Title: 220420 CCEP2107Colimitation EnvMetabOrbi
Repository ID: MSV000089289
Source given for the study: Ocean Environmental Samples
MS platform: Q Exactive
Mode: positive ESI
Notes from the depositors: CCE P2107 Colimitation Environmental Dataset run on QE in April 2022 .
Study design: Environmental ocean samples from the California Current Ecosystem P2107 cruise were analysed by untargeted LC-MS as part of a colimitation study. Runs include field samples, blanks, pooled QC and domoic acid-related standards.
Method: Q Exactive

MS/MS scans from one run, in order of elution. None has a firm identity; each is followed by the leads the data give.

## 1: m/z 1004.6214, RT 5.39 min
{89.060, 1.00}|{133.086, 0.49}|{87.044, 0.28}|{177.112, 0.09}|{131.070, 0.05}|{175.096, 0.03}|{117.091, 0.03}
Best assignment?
[M+NH4]+ of C44H90O23, probably OCCOCCOCCOCCOCCOCCOCCOCCOCCOCCOCCOCCOCCOCCOCCOCCOCCOCCOCCOCCOCCOCCO. Likely class: Organooxygen compounds.
Chance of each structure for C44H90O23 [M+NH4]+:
OCCOCCOCCOCCOCCOCCOCCOCCOCCOCCOCCOCCOCCOCCOCCOCCOCCOCCOCCOCCOCCOCCO: 0.75
not listed: 0.25

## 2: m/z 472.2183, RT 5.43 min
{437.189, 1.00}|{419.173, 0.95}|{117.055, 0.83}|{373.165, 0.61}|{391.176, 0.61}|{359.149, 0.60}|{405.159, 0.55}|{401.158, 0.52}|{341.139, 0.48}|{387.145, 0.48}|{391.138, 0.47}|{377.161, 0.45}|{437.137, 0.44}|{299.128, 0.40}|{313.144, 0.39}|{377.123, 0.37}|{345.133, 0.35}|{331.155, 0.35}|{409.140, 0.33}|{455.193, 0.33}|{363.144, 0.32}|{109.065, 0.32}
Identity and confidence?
Losses from the precursor: NH3 to 455.193. Ion C22H34NO10+, likely [M+NH4]+ of C22H30O10; structure open.

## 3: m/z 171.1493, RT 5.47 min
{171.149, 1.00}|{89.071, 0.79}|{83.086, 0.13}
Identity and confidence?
Ion C9H19N2O+, likely [M+H]+ of C9H18N2O; structure open.
Chance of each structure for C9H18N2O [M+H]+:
2-amino-N-cyclohexylpropanamide, CC(N)C(=O)NC1CCCCC1: 0.08
2-(methylamino)-N-(1-methylcyclopentyl)acetamide, CNCC(=O)NC1(C)CCCC1: 0.04
1-Cyclohexyl-3-ethylurea, CCNC(=O)NC1CCCCC1: 0.04
not listed: 0.84

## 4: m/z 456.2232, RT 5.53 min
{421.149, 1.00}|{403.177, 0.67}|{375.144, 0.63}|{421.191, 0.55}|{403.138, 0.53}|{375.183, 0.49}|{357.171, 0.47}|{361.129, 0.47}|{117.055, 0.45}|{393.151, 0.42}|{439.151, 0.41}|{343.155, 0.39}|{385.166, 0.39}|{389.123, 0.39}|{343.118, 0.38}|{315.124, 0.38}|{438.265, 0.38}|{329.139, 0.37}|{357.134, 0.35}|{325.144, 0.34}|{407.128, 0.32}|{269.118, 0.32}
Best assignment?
Ion C22H34NO9+, likely [M+NH4]+ of C22H30O9; structure open.

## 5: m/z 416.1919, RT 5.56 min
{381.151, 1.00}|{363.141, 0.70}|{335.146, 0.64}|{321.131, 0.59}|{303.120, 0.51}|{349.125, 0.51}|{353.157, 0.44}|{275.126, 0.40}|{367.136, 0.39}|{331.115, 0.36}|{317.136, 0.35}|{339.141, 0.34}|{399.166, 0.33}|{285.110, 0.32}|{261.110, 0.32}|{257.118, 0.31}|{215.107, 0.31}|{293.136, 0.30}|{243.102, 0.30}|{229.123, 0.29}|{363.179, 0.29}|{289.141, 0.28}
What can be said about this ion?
Losses from the precursor: NH3 to 399.166. Ion formula C19H30NO9+; adduct and structure open. Another ion of the same compound would help confirm this.

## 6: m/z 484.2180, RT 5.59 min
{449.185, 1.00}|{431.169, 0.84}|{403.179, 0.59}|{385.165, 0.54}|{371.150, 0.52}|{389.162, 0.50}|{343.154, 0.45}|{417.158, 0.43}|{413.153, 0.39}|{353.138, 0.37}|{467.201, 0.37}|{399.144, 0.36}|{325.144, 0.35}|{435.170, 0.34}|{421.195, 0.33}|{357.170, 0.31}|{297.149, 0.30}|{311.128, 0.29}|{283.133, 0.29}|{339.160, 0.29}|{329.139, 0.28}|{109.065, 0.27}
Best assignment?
Ion formula C23H34NO10+; adduct and structure open.

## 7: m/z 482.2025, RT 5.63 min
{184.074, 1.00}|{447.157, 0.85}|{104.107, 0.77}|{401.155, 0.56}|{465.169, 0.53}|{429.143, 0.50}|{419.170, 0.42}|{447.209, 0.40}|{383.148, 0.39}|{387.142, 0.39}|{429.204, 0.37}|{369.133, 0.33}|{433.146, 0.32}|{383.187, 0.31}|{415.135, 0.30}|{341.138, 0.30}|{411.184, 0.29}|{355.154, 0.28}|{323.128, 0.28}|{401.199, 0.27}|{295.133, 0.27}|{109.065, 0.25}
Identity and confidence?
By mass alone: 109.065 C7H9O+, 104.107 C5H14NO+. Formula: undetermined. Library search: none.

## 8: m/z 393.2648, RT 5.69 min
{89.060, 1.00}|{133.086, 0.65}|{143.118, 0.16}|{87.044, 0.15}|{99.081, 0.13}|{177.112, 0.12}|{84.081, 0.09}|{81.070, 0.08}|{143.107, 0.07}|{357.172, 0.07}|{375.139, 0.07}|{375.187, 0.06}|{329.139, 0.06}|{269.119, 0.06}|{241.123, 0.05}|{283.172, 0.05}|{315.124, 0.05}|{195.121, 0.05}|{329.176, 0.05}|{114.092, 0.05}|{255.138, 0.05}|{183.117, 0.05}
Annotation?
Tentative composition C23H37O5+.
